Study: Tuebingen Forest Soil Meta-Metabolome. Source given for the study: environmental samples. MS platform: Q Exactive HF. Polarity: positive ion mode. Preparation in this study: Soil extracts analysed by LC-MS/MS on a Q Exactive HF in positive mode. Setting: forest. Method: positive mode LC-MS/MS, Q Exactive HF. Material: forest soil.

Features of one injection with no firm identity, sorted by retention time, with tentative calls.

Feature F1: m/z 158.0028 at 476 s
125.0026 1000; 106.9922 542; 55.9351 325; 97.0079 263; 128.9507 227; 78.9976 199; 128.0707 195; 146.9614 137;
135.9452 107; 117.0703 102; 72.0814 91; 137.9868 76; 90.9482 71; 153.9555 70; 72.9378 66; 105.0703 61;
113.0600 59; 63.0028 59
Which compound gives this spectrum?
No confident formula. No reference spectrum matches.

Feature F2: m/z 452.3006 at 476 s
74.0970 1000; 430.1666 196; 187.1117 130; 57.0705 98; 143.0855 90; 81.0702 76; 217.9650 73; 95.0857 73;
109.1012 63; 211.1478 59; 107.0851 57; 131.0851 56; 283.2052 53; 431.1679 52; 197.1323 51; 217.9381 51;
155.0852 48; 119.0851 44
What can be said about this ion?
Best ion formula, uncertain: C25H42NO6+.
Peaks:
211.1478 C16H19+
197.1323 C15H17+
187.1117 C13H15O+
155.0852 C12H11+
143.0855 C11H11+
119.0851 C9H11+
109.1012 C8H13+
107.0851 C8H11+
95.0857 C7H11+
81.0702 C6H9+
57.0705 C4H9+

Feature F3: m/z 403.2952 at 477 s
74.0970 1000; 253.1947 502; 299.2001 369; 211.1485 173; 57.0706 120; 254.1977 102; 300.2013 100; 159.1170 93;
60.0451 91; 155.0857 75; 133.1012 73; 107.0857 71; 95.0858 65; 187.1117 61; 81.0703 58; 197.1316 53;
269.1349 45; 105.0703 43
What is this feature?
Best ion formula, uncertain: C24H39N2O3+. This ion alone may not settle the call.
Peaks:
299.2001 C20H27O2+
253.1947 C19H25+
211.1485 C16H19+
187.1117 C13H15O+
155.0857 C12H11+
107.0857 C8H11+
105.0703 C8H9+
95.0858 C7H11+
81.0703 C6H9+
74.0970 C4H12N+
60.0451 C2H6NO+
57.0706 C4H9+

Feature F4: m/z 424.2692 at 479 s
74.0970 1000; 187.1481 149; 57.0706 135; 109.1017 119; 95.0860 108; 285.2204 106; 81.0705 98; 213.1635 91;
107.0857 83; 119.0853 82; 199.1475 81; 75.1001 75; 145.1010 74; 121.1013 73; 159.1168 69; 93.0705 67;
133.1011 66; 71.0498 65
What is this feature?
Best ion formula, uncertain: C23H38NO6+. This ion alone may not settle the call.
Peaks:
213.1635 C16H21+
199.1475 C15H19+
187.1481 C14H19+
119.0853 C9H11+
109.1017 C8H13+
107.0857 C8H11+
95.0860 C7H11+
93.0705 C7H9+
81.0705 C6H9+
74.0970 C4H12N+
71.0498 C4H7O+
57.0706 C4H9+

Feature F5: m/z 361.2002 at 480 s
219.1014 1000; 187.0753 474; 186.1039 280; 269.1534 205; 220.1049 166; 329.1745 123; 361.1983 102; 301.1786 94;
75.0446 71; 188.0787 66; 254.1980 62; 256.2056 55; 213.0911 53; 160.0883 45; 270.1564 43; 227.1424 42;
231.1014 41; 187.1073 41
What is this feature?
Likely formula C21H28O5 ([M+H]+, ion C21H29O5+).
Candidates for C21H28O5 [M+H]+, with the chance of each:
COC(=O)c1cc2c(cc1OC)C1(C)CCCC(C)(C(=O)OC)C1CC2: 41%
COC(=O)C1(C)CCCC2(C)c3cc(OC)c(OC(C)=O)cc3CCC12: 10%
COC(=O)C1(C)CCCC2(C)c3cc(OCCC(=O)O)ccc3CCC12: 5%
something else: 44%
Peaks:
361.1983 precursor
329.1745 C20H25O4+ (loss of CH4O)
269.1534 C18H21O2+ (loss of C3H8O3)
231.1014 C14H15O3+
227.1424 C16H19O+
219.1014 C13H15O3+
213.0911 C14H13O2+
187.0753 C12H11O2+
186.1039 C13H14O+•
75.0446 C3H7O2+

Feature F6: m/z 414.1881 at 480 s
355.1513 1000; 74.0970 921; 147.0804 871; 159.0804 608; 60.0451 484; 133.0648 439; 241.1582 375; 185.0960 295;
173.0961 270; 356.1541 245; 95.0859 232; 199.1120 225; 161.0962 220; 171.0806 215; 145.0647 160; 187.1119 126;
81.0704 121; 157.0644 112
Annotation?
Low-mass fragments fit 95.0859 C7H11+. No confident formula. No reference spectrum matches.

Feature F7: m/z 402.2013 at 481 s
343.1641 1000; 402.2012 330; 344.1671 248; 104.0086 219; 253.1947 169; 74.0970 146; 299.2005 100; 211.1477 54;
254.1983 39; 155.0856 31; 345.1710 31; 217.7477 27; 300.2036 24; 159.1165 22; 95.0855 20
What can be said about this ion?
Formula candidates: C22H29FN3OS+ (score 0.84, explains 58%). The first would be C22H28FN3OS as [M+H]+. Assuming C22H29FN3OS+: fragments: 343.1641 C20H24FN2S+, 253.1947 C19H25+, 211.1477 C16H19+, 74.0970 C4H12N+. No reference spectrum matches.

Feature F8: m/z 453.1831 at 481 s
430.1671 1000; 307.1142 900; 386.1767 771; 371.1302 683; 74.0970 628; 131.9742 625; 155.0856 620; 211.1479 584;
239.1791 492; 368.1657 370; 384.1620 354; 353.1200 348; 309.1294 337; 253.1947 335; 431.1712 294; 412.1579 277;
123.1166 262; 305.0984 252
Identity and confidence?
Low-mass fragments fit 155.0856 C12H11+, 123.1166 C9H15+. No confident formula. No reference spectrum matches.

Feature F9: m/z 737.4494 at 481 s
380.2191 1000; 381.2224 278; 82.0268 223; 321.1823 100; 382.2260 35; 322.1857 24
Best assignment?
Best ion formula, uncertain: C44H62N2NaO6+.
Peaks:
380.2191 C22H31NNaO3+
321.1823 C20H26NaO2+
82.0268 C2H5NNaO+

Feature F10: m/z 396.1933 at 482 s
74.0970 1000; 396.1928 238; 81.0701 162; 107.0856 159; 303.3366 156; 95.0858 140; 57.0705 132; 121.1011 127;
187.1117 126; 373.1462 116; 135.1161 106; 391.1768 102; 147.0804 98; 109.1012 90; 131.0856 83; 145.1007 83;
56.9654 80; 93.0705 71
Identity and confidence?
Likely formula C22H31NO3 ([M+K]+, ion C22H31KNO3+). This ion alone may not settle the call.
Peaks:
396.1928 precursor
187.1117 C13H15O+
147.0804 C10H11O+
109.1012 C8H13+
107.0856 C8H11+
95.0858 C7H11+
93.0705 C7H9+
81.0701 C6H9+
74.0970 C4H12N+
57.0705 C4H9+

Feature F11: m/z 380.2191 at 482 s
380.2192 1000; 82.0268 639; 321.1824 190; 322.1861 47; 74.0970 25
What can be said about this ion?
Best ion formula, uncertain: C22H31NNaO3+.
Peaks:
380.2192 precursor
321.1824 C20H26NaO2+ (loss of C2H5NO)
82.0268 C2H5NNaO+

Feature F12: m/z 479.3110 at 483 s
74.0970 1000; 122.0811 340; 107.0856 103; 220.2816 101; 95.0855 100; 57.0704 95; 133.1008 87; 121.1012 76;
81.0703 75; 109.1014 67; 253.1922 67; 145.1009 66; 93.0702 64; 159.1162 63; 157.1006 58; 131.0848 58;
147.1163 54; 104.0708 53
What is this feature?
Best ion formula, uncertain: C26H43N2O6+.
Peaks:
253.1922 C14H25N2O2+
157.1006 C12H13+
122.0811 C4H12NO3+
109.1014 C8H13+
107.0856 C8H11+
104.0708 C4H10NO2+
95.0855 C7H11+
93.0702 C7H9+
81.0703 C6H9+
74.0970 C4H12N+
57.0704 C4H9+

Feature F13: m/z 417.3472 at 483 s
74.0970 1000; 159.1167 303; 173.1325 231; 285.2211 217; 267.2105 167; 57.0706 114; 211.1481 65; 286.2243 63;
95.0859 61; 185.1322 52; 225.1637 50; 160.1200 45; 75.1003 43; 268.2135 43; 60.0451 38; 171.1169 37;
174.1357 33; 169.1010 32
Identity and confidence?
Low-mass fragments fit 95.0859 C7H11+. No confident formula. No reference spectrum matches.

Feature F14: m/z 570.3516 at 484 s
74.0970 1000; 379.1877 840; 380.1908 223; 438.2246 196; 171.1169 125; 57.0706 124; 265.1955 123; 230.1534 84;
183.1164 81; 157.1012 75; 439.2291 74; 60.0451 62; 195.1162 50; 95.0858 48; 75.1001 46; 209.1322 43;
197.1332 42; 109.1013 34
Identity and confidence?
Low-mass fragments fit 157.1012 C12H13+. No confident formula. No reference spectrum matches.

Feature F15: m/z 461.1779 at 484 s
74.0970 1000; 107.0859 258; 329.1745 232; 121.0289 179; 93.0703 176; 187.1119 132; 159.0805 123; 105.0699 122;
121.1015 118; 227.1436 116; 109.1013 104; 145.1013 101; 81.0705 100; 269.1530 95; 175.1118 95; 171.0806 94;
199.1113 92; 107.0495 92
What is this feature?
Low-mass fragments fit 109.1013 C8H13+, 107.0859 C8H11+, 107.0495 C7H7O+, 105.0699 C8H9+, 93.0703 C7H9+. No confident formula. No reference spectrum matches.

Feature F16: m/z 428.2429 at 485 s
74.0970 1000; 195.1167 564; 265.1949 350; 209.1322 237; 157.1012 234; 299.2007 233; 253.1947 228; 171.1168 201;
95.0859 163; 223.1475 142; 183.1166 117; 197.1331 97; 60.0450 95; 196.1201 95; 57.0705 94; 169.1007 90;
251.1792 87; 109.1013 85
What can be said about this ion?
Best ion formula, uncertain: C25H34NO5+.
Peaks:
299.2007 C20H27O2+
265.1949 C20H25+
253.1947 C19H25+
251.1792 C19H23+
223.1475 C17H19+
209.1322 C16H17+
197.1331 C15H17+
195.1167 C15H15+
183.1166 C14H15+
169.1007 C13H13+
157.1012 C12H13+
109.1013 C8H13+
95.0859 C7H11+
74.0970 C4H12N+
60.0450 C2H6NO+
57.0705 C4H9+

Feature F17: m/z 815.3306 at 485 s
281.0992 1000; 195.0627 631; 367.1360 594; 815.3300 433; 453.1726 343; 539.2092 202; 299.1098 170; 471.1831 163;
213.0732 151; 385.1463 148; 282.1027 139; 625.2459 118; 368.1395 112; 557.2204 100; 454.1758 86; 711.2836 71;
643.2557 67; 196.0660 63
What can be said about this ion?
Likely CC(O)CC(=O)OC(C)CC(=O)OC(C)CC(=O)OC(C)CC(=O)OC(C)CC(=O)OC(C)CC(=O)OC(C)CC(=O)OC(C)CC(=O)OC(C)CC(=O)O (C36H56O19, [M+Na]+).
Candidates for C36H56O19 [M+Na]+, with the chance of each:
CC(O)CC(=O)OC(C)CC(=O)OC(C)CC(=O)OC(C)CC(=O)OC(C)CC(=O)OC(C)CC(=O)OC(C)CC(=O)OC(C)CC(=O)OC(C)CC(=O)O: 78%
something else: 22%
Peaks:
815.3300 precursor
711.2836 C32H48NaO16+
625.2459 C28H42NaO14+
557.2204 C24H38NaO13+
539.2092 C24H36NaO12+
471.1831 C20H32NaO11+
453.1726 C20H30NaO10+
385.1463 C16H26NaO9+
367.1360 C16H24NaO8+
299.1098 C12H20NaO7+
281.0992 C12H18NaO6+
213.0732 C8H14NaO5+
195.0627 C8H12NaO4+

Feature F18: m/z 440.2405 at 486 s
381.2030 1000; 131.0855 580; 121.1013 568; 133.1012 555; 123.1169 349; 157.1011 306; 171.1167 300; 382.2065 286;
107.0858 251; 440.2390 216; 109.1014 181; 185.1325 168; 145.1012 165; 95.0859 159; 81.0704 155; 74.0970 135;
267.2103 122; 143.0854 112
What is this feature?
Low-mass fragments fit 157.1011 C12H13+, 143.0854 C11H11+, 123.1169 C9H15+, 109.1014 C8H13+, 107.0858 C8H11+, 95.0859 C7H11+, 81.0704 C6H9+. Formula candidates: C19H39NO8P+ (score 0.20, explains 88%). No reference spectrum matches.

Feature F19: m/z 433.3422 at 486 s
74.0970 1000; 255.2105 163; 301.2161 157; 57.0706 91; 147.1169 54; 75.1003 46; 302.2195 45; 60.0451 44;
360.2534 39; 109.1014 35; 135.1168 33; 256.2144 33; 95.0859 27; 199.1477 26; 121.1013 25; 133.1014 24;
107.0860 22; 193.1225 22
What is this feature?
Best ion formula, uncertain: C26H45N2O3+.
Peaks:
301.2161 C20H29O2+
255.2105 C19H27+
74.0970 C4H12N+
60.0451 C2H6NO+
57.0706 C4H9+

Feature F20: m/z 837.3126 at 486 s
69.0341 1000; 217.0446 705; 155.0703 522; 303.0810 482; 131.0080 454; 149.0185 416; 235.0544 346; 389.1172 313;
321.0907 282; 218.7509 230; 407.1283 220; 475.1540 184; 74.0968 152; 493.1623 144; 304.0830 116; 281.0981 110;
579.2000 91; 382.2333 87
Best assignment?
Low-mass fragments fit 155.0703 C8H11O3+, 74.0968 C4H12N+. No confident formula. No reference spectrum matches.

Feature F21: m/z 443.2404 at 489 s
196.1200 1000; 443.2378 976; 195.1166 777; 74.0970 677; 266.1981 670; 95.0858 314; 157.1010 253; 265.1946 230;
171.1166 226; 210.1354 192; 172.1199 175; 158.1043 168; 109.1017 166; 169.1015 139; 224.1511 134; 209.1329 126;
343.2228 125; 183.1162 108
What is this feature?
Low-mass fragments fit 172.1199 C6H14N5O+, 169.1015 C13H13+, 157.1010 C12H13+, 109.1017 C8H13+, 95.0858 C7H11+. No confident formula. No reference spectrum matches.

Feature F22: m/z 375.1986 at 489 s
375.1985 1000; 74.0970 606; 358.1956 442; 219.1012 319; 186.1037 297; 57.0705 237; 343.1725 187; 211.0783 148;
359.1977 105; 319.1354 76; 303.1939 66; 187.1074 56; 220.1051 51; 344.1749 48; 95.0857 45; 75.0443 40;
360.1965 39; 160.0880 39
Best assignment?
Mass differences fit CH4O to 343.1725, C4H8 to 319.1354. Low-mass fragments fit 95.0857 C7H11+, 75.0443 C3H7O2+. No confident formula. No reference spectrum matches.

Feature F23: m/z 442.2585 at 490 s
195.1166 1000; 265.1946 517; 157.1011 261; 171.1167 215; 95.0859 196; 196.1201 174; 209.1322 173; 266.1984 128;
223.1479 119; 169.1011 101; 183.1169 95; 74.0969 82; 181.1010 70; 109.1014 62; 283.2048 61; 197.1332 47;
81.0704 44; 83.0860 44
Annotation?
Best ion formula, uncertain: C26H36NO5+.
Peaks:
283.2048 C20H27O+
265.1946 C20H25+
223.1479 C17H19+
209.1322 C16H17+
197.1332 C15H17+
195.1166 C15H15+
183.1169 C14H15+
181.1010 C14H13+
169.1011 C13H13+
157.1011 C12H13+
109.1014 C8H13+
95.0859 C7H11+
83.0860 C6H11+
81.0704 C6H9+
74.0969 C4H12N+

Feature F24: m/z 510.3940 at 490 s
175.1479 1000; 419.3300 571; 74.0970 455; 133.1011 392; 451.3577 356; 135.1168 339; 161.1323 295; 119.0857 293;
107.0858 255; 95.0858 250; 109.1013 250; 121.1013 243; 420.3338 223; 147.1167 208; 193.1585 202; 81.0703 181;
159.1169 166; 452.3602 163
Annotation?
Best ion formula, uncertain: C33H52NO3+. This ion alone may not settle the call.
Peaks:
451.3577 C31H47O2+ (loss of C2H5NO)
419.3300 C30H43O+ (loss of C3H9NO2)
193.1585 C13H21O+
175.1479 C13H19+
161.1323 C12H17+
119.0857 C9H11+
109.1013 C8H13+
107.0858 C8H11+
95.0858 C7H11+
81.0703 C6H9+
74.0970 C4H12N+

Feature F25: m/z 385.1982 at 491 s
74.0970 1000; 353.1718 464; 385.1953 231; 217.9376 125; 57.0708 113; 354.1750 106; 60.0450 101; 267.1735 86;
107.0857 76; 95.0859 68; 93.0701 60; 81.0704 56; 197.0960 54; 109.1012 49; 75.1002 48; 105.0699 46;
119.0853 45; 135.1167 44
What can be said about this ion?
Likely formula C21H30O5 ([M+Na]+, ion C21H30NaO5+). Some main peaks are unassigned, so the spectrum may be mixed.
